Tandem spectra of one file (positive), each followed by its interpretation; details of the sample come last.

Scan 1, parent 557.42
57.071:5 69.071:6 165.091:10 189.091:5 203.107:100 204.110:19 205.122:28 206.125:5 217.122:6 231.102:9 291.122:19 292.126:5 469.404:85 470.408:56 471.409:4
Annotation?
Low-mass fragments fit 69.071 C5H9+, 57.071 C4H9+. It comes off at 607 s.

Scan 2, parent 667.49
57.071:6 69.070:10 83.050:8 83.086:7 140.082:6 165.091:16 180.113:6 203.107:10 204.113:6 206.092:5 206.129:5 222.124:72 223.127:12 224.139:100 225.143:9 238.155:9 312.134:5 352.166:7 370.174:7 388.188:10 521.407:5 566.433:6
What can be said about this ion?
Low-mass fragments fit 140.082 C6H10N3O+, 83.086 C6H11+, 83.050 C5H7O+, 69.070 C5H9+, 57.071 C4H9+. It comes off at 608 s.

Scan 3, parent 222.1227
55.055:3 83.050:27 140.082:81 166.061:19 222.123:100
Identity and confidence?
Low-mass fragments fit 140.082 C6H10N3O+, 83.050 C5H7O+. It comes off at 611 s.

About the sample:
Organism: Euphorbiaceae
MS platform: Q-Exactive Plus
Preparation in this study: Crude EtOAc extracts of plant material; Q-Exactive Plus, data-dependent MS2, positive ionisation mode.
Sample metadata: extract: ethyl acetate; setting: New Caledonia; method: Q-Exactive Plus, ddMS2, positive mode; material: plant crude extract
Data set: New Caledonian Euphorbiaceae part1
Accession: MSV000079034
